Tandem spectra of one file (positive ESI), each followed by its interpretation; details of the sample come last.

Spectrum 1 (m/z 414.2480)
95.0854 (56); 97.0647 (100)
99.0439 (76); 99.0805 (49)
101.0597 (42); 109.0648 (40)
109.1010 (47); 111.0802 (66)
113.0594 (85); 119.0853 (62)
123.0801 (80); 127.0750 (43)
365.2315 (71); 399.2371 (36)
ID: Tentative composition C21H36NO7+. The spectrum may be mixed. RT 145 s. CE 32.
Peak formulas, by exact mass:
- 95.0854 C7H11+
- 97.0647 C6H9O+
- 99.0439 C5H7O2+
- 99.0805 C6H11O+
- 101.0597 C5H9O2+
- 109.0648 C7H9O+
- 109.1010 C8H13+
- 111.0802 C7H11O+
- 113.0594 C6H9O2+
- 119.0853 C9H11+
- 127.0750 C7H11O2+

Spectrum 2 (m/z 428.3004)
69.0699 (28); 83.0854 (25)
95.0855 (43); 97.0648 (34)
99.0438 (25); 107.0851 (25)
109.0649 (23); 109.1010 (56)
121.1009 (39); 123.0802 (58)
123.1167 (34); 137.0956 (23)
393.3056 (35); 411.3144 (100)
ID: Tentative composition C23H42NO6+. This spectrum alone may not be enough to confirm it. The spectrum may be mixed. RT 181 s. CE 32.
Peak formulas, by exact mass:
- 69.0699 C5H9+
- 83.0854 C6H11+
- 95.0855 C7H11+
- 97.0648 C6H9O+
- 99.0438 C5H7O2+
- 107.0851 C8H11+
- 109.0649 C7H9O+
- 109.1010 C8H13+
- 137.0956 C9H13O+

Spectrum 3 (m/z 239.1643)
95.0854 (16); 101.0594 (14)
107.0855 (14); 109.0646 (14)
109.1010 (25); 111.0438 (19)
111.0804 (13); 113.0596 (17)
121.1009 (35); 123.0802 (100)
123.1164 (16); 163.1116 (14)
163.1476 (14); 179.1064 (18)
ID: Ranked ion formulas (unconfirmed): C14H23O3+, score 0.95. Assuming C14H23O3+: main product ions: 179.1064 C11H15O2+, 163.1476 C12H19+, 163.1116 C11H15O+, 113.0596 C6H9O2+, 111.0804 C7H11O+, 111.0438 C6H7O2+, 109.1010 C8H13+, 109.0646 C7H9O+, 107.0855 C8H11+, 101.0594 C5H9O2+, 95.0854 C7H11+. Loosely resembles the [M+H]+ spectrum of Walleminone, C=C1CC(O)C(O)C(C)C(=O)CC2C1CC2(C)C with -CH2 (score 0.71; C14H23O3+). The spectrum may be mixed. RT 182 s. CE 32.

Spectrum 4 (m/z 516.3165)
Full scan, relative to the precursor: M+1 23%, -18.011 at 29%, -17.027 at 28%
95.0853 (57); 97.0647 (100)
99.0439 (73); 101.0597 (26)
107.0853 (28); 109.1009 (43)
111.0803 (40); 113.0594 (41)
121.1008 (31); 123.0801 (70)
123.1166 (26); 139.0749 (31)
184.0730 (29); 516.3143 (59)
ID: Tentative composition C26H46NO9+. RT 192 s. CE 32.
Possible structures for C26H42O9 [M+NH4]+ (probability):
- Pseudomonic acid D, CC(=CC(=O)OCCCCC=CCCC(=O)O)CC1OCC(CC2OC2C(C)C(C)O)C(O)C1O 38%
- not listed 62%
Peak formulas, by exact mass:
- 95.0853 C7H11+
- 97.0647 C6H9O+
- 99.0439 C5H7O2+
- 101.0597 C5H9O2+
- 107.0853 C8H11+
- 109.1009 C8H13+
- 111.0803 C7H11O+
- 113.0594 C6H9O2+
- 139.0749 C8H11O2+
- 184.0730 C9H12O4+•
- 516.3143 C26H46NO9+ precursor

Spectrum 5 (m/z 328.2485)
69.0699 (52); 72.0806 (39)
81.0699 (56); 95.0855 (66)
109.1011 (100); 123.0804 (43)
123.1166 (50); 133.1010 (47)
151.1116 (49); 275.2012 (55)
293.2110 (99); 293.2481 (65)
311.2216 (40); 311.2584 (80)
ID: Tentative composition C18H34NO4+. The spectrum may be mixed. RT 217 s. CE 32.
Peak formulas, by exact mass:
- 69.0699 C5H9+
- 72.0806 C4H10N+
- 81.0699 C6H9+
- 95.0855 C7H11+
- 109.1011 C8H13+
- 133.1010 C10H13+
- 151.1116 C10H15O+
- 275.2012 C18H27O2+ (2 H2O + NH3 lost)
- 293.2110 C18H29O3+ (H2O + NH3 lost)
- 311.2216 C18H31O4+ (NH3 lost)

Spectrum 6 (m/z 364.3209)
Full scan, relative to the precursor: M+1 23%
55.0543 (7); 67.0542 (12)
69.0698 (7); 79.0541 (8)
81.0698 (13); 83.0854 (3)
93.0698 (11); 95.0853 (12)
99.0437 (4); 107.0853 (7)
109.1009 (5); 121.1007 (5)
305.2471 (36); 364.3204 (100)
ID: Ion C23H42NO2+, likely [M]+ of C23H42NO2; structure open. Class: Organonitrogen compounds. RT 233 s. CE 32.
Peak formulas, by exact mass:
- 55.0543 C4H7+
- 67.0542 C5H7+
- 69.0698 C5H9+
- 79.0541 C6H7+
- 81.0698 C6H9+
- 83.0854 C6H11+
- 93.0698 C7H9+
- 95.0853 C7H11+
- 99.0437 C5H7O2+
- 107.0853 C8H11+
- 109.1009 C8H13+
- 305.2471 C20H33O2+ (C3H9N lost)
- 364.3204 C23H42NO2+ precursor

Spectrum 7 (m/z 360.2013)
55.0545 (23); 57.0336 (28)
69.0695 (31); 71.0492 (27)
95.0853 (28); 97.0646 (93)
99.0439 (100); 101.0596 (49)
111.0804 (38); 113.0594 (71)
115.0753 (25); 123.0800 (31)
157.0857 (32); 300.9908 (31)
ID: Fragments with one fitting formula: 95.0853 C7H11+, 69.0695 C5H9+, 57.0336 C3H5O+, 55.0545 C4H7+. The spectrum may be mixed. RT 237 s. CE 32.

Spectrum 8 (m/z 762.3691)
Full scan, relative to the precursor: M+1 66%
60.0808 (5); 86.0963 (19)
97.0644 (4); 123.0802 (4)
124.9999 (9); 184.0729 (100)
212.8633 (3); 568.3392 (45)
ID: Fragments with one fitting formula: 86.0963 C5H12N+, 60.0808 C3H10N+. RT 238 s. CE 32.

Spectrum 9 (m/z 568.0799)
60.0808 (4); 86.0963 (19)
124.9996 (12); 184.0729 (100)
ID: Fragments with one fitting formula: 86.0963 C5H12N+. Ranked ion formulas (unconfirmed): C32H19KNO7+, score 0.09. The spectrum may be mixed. RT 239 s. CE 32.

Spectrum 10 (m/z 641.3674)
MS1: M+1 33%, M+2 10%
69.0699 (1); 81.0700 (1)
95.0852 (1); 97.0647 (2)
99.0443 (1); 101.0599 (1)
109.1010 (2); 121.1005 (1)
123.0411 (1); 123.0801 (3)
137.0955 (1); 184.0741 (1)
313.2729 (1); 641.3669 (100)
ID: Fragments with one fitting formula: 109.1010 C8H13+, 101.0599 C5H9O2+, 99.0443 C5H7O2+, 95.0852 C7H11+, 81.0700 C6H9+, 69.0699 C5H9+. RT 246 s. CE 32.

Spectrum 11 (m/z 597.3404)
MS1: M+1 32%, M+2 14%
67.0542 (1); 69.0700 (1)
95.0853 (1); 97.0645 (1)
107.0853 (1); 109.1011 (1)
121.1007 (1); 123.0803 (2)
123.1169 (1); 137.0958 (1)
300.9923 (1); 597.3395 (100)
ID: [M+K]+ of C30H54O9; best candidate, uncertain: Anapoe-X-114, CC(C)(C)CC(C)(C)c1ccc(OCCOCCOCCOCCOCCOCCOCCOCCO)cc1. This ion alone may not settle the call. RT 246 s. CE 32.
Peak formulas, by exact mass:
- 67.0542 C5H7+
- 69.0700 C5H9+
- 95.0853 C7H11+
- 97.0645 C6H9O+
- 107.0853 C8H11+
- 109.1011 C8H13+
- 137.0958 C9H13O+
- 597.3395 C30H54KO9+ precursor

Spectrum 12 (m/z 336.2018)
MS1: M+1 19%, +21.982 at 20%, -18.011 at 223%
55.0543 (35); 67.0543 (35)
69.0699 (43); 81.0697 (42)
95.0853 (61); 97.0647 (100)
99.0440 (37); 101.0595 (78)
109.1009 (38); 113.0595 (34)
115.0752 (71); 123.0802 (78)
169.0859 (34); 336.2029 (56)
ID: Ion C15H30NO7+, likely [M+NH4]+ of C15H26O7; structure open. RT 269 s. CE 32.
Peak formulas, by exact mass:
- 55.0543 C4H7+
- 67.0543 C5H7+
- 69.0699 C5H9+
- 81.0697 C6H9+
- 95.0853 C7H11+
- 97.0647 C6H9O+
- 99.0440 C5H7O2+
- 101.0595 C5H9O2+
- 109.1009 C8H13+
- 113.0595 C6H9O2+
- 115.0752 C6H11O2+
- 169.0859 C9H13O3+
- 336.2029 C15H30NO7+ precursor

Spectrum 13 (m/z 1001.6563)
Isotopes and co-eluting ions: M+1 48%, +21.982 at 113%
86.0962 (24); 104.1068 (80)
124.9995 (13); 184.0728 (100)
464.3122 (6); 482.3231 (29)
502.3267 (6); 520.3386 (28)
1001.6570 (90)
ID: Fragments with one fitting formula: 104.1068 C5H14NO+, 86.0962 C5H12N+. Possible markers: 104.1068 (choline). RT 273 s. CE 32.

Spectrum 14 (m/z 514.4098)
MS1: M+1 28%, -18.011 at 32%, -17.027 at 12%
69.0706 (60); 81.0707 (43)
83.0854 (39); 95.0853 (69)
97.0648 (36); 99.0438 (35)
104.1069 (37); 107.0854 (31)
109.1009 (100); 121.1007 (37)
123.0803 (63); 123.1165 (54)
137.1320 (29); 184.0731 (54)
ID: Ranked ion formulas (unconfirmed): C29H56NO6+, score 0.76. Assuming C29H56NO6+: main product ions: 137.1320 C10H17+, 109.1009 C8H13+, 107.0854 C8H11+, 99.0438 C5H7O2+, 97.0648 C6H9O+, 95.0853 C7H11+, 83.0854 C6H11+, 81.0707 C6H9+, 69.0706 C5H9+. RT 292 s. CE 32.

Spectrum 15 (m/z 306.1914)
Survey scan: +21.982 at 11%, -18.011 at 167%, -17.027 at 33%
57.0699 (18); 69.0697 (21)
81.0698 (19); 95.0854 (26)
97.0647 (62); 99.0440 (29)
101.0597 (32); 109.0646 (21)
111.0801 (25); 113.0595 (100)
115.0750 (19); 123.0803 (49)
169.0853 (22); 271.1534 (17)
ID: Ion C14H28NO6+, likely [M+NH4]+ of C14H24O6; structure open. RT 305 s. CE 32.
Peak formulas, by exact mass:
- 57.0699 C4H9+
- 69.0697 C5H9+
- 81.0698 C6H9+
- 95.0854 C7H11+
- 97.0647 C6H9O+
- 99.0440 C5H7O2+
- 101.0597 C5H9O2+
- 109.0646 C7H9O+
- 111.0801 C7H11O+
- 113.0595 C6H9O2+
- 115.0750 C6H11O2+
- 271.1534 C14H23O5+ (H2O + NH3 lost)

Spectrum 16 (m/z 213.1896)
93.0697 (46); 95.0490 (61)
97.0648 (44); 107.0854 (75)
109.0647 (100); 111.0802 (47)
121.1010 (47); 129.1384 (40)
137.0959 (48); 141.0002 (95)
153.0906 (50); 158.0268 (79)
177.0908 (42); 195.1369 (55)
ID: Not annotated. RT 317 s. CE 32.

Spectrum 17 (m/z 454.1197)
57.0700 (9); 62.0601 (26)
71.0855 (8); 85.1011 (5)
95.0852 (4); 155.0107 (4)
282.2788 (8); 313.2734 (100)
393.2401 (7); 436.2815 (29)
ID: Fragments with one fitting formula: 71.0855 C5H11+, 62.0601 C2H8NO+, 57.0700 C4H9+. The spectrum may be mixed. RT 325 s. CE 32.

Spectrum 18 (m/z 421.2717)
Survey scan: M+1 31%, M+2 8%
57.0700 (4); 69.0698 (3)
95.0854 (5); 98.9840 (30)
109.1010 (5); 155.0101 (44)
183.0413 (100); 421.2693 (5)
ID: Tentative composition C21H42O6P+. RT 330 s. CE 32.
Peak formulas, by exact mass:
- 95.0854 C7H11+
- 98.9840 H4O4P+
- 109.1010 C8H13+
- 155.0101 C3H8O5P+
- 183.0413 C5H12O5P+
- 421.2693 C21H42O6P+ precursor

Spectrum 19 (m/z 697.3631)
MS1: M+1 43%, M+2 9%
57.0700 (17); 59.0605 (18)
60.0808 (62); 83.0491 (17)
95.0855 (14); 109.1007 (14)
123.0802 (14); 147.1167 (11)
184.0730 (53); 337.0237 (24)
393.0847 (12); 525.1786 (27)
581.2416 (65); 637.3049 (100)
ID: Fragments with one fitting formula: 147.1167 C11H15+, 109.1007 C8H13+, 95.0855 C7H11+, 60.0808 C3H10N+, 59.0605 C2H7N2+, 57.0700 C4H9+. RT 342 s. CE 32.

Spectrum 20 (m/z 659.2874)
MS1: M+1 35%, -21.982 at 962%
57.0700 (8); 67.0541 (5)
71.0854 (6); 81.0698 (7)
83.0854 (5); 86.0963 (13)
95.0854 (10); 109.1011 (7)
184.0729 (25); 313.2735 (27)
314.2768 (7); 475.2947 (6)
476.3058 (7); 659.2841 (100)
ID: Fragments with one fitting formula: 109.1011 C8H13+, 95.0854 C7H11+, 86.0963 C5H12N+, 83.0854 C6H11+, 81.0698 C6H9+, 71.0854 C5H11+, 67.0541 C5H7+, 57.0700 C4H9+. RT 342 s. CE 32.

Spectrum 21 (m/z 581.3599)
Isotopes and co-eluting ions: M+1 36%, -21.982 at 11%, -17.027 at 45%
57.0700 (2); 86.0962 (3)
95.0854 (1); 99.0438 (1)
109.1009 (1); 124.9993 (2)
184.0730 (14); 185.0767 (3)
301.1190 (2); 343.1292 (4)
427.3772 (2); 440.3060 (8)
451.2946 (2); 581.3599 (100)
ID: Fragments with one fitting formula: 109.1009 C8H13+, 95.0854 C7H11+, 86.0962 C5H12N+, 57.0700 C4H9+. RT 346 s. CE 32.

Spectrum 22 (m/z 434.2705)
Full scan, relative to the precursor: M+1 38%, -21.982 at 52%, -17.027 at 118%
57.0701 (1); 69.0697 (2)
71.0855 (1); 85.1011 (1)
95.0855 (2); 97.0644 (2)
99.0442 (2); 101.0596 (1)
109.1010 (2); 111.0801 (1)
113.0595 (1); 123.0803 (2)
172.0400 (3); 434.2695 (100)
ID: Tentatively the lipid FA 18:2 amide of methionine (C23H41NO3S, [M+Na]+). This ion alone may not settle the call. RT 346 s. CE 32.
Peak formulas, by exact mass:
- 57.0701 C4H9+
- 69.0697 C5H9+
- 71.0855 C5H11+
- 85.1011 C6H13+
- 95.0855 C7H11+
- 97.0644 C6H9O+
- 99.0442 C5H7O2+
- 101.0596 C5H9O2+
- 109.1010 C8H13+
- 111.0801 C7H11O+
- 113.0595 C6H9O2+
- 434.2695 C23H41NNaO3S+ precursor

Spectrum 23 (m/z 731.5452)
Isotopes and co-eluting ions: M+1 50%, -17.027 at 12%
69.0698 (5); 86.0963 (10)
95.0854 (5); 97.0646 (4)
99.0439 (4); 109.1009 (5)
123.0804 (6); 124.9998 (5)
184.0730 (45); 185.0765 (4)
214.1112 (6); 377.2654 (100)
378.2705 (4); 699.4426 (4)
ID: Fragments with one fitting formula: 95.0854 C7H11+, 86.0963 C5H12N+. RT 356 s. CE 32.

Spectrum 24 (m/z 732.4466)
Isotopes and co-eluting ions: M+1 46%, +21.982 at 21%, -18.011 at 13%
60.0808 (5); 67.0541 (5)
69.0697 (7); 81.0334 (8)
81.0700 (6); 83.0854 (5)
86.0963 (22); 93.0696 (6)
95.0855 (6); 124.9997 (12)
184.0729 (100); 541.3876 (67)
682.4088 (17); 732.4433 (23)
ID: Fragments with one fitting formula: 95.0855 C7H11+, 93.0696 C7H9+, 86.0963 C5H12N+, 83.0854 C6H11+, 81.0700 C6H9+, 69.0697 C5H9+, 67.0541 C5H7+, 60.0808 C3H10N+. Ranked ion formulas (unconfirmed): C37H67NO11P+, score 0.18; C44H62NO8+, score 0.08. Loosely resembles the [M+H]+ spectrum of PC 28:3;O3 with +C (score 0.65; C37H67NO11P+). RT 367 s. CE 32.

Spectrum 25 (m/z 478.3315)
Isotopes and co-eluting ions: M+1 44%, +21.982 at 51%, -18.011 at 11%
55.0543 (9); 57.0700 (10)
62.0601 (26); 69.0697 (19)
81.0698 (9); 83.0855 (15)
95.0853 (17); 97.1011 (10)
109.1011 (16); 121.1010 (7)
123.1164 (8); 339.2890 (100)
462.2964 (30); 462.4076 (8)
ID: Tentative composition C24H49NO6P+. This ion alone may not settle the call. RT 368 s. CE 32.
Peak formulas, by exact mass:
- 55.0543 C4H7+
- 57.0700 C4H9+
- 62.0601 C2H8NO+
- 69.0697 C5H9+
- 81.0698 C6H9+
- 83.0855 C6H11+
- 95.0853 C7H11+
- 97.1011 C7H13+
- 109.1011 C8H13+
- 339.2890 C21H39O3+
- 462.2964 C23H45NO6P+ (CH4 lost)

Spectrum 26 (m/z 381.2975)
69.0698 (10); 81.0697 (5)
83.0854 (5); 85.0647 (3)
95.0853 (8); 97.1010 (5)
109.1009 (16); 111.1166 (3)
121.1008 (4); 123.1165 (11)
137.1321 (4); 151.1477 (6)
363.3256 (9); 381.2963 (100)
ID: Fragments with one fitting formula: 151.1477 C11H19+, 137.1321 C10H17+, 111.1166 C8H15+, 109.1009 C8H13+, 97.1010 C7H13+, 95.0853 C7H11+, 83.0854 C6H11+, 81.0697 C6H9+, 69.0698 C5H9+. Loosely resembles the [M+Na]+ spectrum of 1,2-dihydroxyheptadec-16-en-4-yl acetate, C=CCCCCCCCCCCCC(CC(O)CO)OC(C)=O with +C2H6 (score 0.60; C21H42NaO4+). The spectrum may be mixed. RT 368 s. CE 32.

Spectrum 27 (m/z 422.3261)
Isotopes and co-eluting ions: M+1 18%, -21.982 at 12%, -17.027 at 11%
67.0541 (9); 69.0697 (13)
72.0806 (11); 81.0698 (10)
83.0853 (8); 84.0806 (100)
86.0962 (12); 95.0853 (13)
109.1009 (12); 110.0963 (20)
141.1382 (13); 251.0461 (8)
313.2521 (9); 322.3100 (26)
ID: Ion formula C25H44NO4+; adduct and structure open. This scan alone may not settle the call. RT 369 s. CE 32.
Peak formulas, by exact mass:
- 67.0541 C5H7+
- 69.0697 C5H9+
- 81.0698 C6H9+
- 83.0853 C6H11+
- 95.0853 C7H11+
- 109.1009 C8H13+
- 313.2521 C22H33O+
- 322.3100 C21H40NO+

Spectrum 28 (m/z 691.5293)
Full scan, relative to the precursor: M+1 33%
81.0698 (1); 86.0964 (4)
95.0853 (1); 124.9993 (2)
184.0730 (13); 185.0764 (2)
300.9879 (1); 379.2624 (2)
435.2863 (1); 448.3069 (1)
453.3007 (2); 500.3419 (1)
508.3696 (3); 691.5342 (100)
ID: Fragments with one fitting formula: 95.0853 C7H11+, 86.0964 C5H12N+, 81.0698 C6H9+. RT 382 s. CE 32.

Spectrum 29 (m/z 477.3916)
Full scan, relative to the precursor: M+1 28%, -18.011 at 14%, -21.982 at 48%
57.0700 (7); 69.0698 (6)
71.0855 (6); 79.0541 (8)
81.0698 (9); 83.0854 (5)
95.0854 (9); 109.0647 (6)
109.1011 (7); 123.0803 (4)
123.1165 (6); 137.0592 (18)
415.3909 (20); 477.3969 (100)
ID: Fragments with one fitting formula: 109.1011 C8H13+, 95.0854 C7H11+, 83.0854 C6H11+, 81.0698 C6H9+, 79.0541 C6H7+, 71.0855 C5H11+, 69.0698 C5H9+, 57.0700 C4H9+. Ranked ion formulas (unconfirmed): C28H54NaO4+, score 0.19. RT 383 s. CE 32.

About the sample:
Organism: Mus musculus
Mass spectrometer: Thermo Q Exactive HF hybrid Orbitrap
Sample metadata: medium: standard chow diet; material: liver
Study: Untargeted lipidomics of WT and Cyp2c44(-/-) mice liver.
